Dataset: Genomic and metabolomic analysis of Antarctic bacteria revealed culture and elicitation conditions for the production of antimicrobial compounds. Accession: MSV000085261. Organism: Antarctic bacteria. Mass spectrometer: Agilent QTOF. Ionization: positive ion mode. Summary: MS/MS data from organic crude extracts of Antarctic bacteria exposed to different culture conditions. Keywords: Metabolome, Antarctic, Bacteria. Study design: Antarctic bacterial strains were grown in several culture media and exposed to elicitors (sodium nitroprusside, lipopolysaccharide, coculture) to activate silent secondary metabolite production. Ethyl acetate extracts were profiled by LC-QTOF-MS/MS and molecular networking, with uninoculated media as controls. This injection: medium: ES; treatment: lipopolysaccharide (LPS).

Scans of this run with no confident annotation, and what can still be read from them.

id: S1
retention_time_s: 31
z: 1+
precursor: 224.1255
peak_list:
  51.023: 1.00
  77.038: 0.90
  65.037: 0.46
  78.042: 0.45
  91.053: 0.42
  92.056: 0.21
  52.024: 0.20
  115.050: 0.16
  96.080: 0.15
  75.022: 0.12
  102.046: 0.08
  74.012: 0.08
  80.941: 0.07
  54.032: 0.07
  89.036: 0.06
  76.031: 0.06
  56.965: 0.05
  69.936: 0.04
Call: Ion formula probably C12H18NO3+. This scan alone may not settle the call.

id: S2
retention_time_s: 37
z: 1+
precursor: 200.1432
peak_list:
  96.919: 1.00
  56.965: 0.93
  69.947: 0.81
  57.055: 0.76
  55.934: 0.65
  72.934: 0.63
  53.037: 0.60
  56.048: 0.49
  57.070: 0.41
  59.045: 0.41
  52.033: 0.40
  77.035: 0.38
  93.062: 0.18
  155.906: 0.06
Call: Fragments with one fitting formula: 57.070 C4H9+, 56.048 C3H6N+. No confident formula. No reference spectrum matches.

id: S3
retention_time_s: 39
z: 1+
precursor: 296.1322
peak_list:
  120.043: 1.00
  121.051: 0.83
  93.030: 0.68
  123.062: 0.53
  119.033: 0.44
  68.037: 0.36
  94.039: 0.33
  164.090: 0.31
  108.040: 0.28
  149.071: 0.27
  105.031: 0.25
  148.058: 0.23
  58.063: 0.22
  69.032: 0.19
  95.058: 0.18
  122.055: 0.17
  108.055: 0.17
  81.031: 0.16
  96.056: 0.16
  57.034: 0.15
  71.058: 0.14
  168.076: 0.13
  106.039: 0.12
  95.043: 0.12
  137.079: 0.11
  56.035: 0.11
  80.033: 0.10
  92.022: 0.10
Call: Neutral losses: C5H8O4 to 164.090. Tentatively N6,N6-Dimethyladenosine, CN(C)c1ncnc2c1ncn2C1OC(CO)C(O)C1O (C12H17N5O4, [M+H]+). This scan alone may not settle the call.
Ranked candidates for C12H17N5O4 [M+H]+: N6,N6-Dimethyladenosine, CN(C)c1ncnc2c1ncn2C1OC(CO)C(O)C1O (0.70) | CN(C)c1ncnc2c1cnn2C1OC(CO)C(O)C1O (0.03) | other (0.27)

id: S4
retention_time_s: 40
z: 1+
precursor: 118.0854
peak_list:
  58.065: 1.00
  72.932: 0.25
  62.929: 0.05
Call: Neutral losses: C2H4O2 to 58.065. The ion is C5H12NO2+.

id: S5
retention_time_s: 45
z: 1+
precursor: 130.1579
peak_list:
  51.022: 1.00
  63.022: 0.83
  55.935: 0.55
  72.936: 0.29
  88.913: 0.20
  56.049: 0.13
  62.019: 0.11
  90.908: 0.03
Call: Ion formula probably C8H20N+. This scan alone may not settle the call.

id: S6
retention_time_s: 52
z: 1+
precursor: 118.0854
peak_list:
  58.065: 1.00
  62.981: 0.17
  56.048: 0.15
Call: Neutral losses: C2H4O2 to 58.065. Assigned ions: 58.065 C3H8N+, 56.048 C3H6N+. The ion is C5H12NO2+.

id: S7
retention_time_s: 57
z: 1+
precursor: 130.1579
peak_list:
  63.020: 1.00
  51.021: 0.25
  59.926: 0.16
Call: Ion formula probably C8H20N+. Some main peaks are unassigned, so the spectrum may be mixed.

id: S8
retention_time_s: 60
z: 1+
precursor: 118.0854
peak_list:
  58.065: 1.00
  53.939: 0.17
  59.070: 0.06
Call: Neutral losses: C2H4O2 to 58.065. The ion is C5H12NO2+.

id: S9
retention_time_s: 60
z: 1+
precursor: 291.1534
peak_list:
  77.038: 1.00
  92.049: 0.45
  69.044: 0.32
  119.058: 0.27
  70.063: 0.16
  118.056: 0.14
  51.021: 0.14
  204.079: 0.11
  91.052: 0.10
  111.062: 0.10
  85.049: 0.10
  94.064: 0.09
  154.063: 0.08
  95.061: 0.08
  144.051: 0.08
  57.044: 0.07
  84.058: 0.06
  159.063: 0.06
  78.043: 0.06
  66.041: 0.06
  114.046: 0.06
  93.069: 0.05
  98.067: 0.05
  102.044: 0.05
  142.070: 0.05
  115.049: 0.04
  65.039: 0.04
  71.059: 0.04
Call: Fragments with one fitting formula: 95.061 C5H7N2+, 69.044 C3H5N2+, 57.044 C2H5N2+. No confident formula. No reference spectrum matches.

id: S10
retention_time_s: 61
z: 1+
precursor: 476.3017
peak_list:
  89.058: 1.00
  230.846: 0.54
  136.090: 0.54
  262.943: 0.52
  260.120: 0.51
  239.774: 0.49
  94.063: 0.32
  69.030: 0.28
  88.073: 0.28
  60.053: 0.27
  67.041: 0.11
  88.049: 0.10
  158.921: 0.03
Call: Ion formula probably C20H46NO11+. This scan alone may not settle the call. Some main peaks are unassigned, so the spectrum may be mixed.

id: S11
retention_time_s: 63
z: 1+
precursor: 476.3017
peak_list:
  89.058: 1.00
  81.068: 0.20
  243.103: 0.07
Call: [M+NH4]+ of C20H42O11, probably decaethylene glycol, OCCOCCOCCOCCOCCOCCOCCOCCOCCOCCO. This scan alone may not settle the call.
Ranked candidates for C20H42O11 [M+NH4]+: decaethylene glycol, OCCOCCOCCOCCOCCOCCOCCOCCOCCOCCO (0.75) | other (0.25)

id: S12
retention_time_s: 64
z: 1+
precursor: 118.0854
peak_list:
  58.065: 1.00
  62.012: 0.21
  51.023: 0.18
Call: Neutral losses: C2H4O2 to 58.065. Fragments: 58.065 C3H8N+, 51.023 C4H3+. The ion is C5H12NO2+.

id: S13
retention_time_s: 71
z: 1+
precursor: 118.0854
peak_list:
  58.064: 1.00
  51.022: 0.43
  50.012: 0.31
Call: Neutral losses: C2H4O2 to 58.064. The ion is C5H12NO2+.

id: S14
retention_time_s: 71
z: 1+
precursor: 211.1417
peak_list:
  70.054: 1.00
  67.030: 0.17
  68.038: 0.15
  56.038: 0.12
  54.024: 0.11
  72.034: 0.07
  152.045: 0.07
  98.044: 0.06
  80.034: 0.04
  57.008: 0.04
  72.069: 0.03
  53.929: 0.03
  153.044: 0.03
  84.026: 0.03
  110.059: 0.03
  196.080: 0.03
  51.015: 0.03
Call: Ion formula probably C11H19N2O2+. This scan alone may not settle the call.

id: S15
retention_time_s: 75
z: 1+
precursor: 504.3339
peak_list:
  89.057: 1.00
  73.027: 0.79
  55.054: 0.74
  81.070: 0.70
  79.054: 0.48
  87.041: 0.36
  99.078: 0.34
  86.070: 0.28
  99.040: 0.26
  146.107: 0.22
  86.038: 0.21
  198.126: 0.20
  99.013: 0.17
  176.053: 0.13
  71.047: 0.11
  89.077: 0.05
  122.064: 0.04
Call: Fragments with one fitting formula: 81.070 C6H9+, 73.027 C3H5O2+, 55.054 C4H7+. No confident formula. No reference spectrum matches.

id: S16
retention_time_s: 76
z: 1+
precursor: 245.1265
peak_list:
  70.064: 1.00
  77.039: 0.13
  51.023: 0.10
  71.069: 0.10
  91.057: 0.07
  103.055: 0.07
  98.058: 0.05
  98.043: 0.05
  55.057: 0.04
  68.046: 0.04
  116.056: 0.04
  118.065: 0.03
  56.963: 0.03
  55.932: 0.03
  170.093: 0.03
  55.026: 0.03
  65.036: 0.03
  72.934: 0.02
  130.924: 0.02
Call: Peaks explained: 103.055 C8H7+, 98.058 C5H8NO+, 77.039 C6H5+, 70.064 C4H8N+, 51.023 C4H3+. Tentatively cyclo(L-Phe-D-Pro), O=C1NC(Cc2ccccc2)C(=O)N2CCCC12 or a related isomer (C14H16N2O2, [M+H]+).
Ranked candidates for C14H16N2O2 [M+H]+: cyclo(L-Phe-D-Pro), O=C1NC(Cc2ccccc2)C(=O)N2CCCC12 (0.70) | other (0.30)

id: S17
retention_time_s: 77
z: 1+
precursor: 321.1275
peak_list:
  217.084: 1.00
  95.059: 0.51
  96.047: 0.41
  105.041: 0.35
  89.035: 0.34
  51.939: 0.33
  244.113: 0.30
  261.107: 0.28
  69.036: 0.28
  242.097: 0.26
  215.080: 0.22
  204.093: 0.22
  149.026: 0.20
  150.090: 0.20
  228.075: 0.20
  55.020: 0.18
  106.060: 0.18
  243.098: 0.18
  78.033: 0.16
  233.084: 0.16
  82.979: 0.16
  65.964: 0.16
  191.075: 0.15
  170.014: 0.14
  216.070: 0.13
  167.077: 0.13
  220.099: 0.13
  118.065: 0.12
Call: Neutral losses: C2H4O2 to 261.107. Fragments with one fitting formula: 118.065 C8H8N+. No confident formula. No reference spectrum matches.

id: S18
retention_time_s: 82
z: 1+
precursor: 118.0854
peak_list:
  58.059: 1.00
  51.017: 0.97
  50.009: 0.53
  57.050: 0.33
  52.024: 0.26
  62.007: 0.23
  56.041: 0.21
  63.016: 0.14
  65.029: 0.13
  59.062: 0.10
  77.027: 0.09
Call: The ion is C5H12NO2+. This scan alone may not settle the call. Some main peaks are unassigned, so the spectrum may be mixed.

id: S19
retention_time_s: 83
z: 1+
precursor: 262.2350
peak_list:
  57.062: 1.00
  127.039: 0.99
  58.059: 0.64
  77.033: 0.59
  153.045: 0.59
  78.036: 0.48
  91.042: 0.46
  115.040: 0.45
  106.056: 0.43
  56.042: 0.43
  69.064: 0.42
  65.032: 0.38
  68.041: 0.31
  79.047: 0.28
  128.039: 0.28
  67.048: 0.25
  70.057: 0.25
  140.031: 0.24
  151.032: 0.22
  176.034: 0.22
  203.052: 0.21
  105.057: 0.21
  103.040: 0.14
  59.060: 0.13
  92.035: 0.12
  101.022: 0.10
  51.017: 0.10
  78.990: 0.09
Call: Ion formula probably C14H32NO3+. This scan alone may not settle the call. Some main peaks are unassigned, so the spectrum may be mixed.
